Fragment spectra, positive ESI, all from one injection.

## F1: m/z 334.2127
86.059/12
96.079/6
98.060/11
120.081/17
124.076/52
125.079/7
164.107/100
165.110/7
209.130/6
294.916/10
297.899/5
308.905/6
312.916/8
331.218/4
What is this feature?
Likely formula C18H27N3O3 ([M+H]+, ion C18H28N3O3+). Confidence 0.87. RT = 3.2 min.
Fragment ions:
- 86.059 C4H8NO+
- 98.060 C5H8NO+
- 120.081 C8H10N+
- 124.076 C7H10NO+
- 164.107 C10H14NO+ loss of C8H14N2O2
- 209.130 C11H17N2O2+ loss of C7H11NO
Candidates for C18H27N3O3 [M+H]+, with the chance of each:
- O=C1CCCN1C=CCC(CCN1CCCC1=O)N1CCCC1=O (in silico) 0.07
- O=C1CCCN1C1CC(N2CCCC2=O)CC(N2CCCC2=O)C1 (in silico) 0.03
- something else 0.90

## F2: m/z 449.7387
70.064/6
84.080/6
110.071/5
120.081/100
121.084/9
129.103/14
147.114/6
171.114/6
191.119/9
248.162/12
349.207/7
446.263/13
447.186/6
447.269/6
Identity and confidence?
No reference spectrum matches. No formula scored well. By mass alone: 120.081 C8H10N+, 84.080 C5H10N+, 70.064 C4H8N+. Possible markers: 120.081 (phenylalanine immonium). RT = 3.0 min

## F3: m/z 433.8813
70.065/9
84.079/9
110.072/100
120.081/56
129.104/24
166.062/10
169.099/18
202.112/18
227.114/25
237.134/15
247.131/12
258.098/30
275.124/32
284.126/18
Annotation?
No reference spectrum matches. No formula scored well. By mass alone: 129.104 C6H13N2O+, 70.065 C4H8N+. RT = 2.8 min

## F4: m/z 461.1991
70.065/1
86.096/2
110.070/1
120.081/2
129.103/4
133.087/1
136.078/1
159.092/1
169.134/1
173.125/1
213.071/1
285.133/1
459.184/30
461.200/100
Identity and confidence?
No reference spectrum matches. No formula scored well. By mass alone: 86.096 C5H12N+. RT = 3.1 min

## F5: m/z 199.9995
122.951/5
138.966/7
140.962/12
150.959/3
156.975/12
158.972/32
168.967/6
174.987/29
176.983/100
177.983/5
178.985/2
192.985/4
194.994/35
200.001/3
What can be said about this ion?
Reads as inorganic or metal-containing ion. Confidence 0.80. RT = 3.2 min

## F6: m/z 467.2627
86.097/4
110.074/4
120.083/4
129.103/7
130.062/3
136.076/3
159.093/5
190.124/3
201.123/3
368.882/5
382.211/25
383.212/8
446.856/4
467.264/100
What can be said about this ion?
Likely formula C24H36N4O4 ([M+Na]+, ion C24H36N4NaO4+). This scan alone may not settle the call. Confidence 0.70. RT = 3.2 min.
Fragment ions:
- 86.097 C5H12N+
- 129.103 C6H13N2O+
- 130.062 C4H8N3O2+
- 136.076 C8H10NO+
- 159.093 C10H11N2+
- 190.124 C12H16NO+
- 467.264 precursor
Candidates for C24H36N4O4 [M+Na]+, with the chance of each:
- CC(C)NC(=O)N1CCC(CC(=O)O)C(CCN2CC3CC(C2)c2cccc(=O)n2C3)C1 0.09
- CCCNC(=O)N(C)CC1Oc2ncc(C3=CCCC3)cc2C(=O)N(C(C)CO)CC1C 0.04
- something else 0.87

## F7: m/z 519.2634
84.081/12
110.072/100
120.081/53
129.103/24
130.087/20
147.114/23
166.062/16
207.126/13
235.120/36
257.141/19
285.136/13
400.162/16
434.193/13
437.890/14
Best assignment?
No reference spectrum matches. No formula scored well. By mass alone: 120.081 C8H10N+, 84.081 C5H10N+. Possible markers: 120.081 (phenylalanine immonium). RT = 3.0 min

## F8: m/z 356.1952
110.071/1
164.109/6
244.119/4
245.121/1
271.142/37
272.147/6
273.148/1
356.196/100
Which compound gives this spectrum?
Likely formula C18H27N3O3 ([M+Na]+, ion C18H27N3NaO3+). Another ion of the same compound would help confirm this. Confidence 0.84. RT = 3.0 min.
Fragment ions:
- 164.109 C10H14NO+ loss of C8H13N2NaO2
- 271.142 C14H20N2NaO2+ loss of C4H7NO
- 356.196 precursor

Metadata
Organism: Mus musculus
Instrument: impact
Preparation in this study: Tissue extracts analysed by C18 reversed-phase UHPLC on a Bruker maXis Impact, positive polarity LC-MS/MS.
Sample metadata: method: C18 RP-UHPLC positive maXis Impact; treatment: Trichomonas colonization; material: cervix
MassIVE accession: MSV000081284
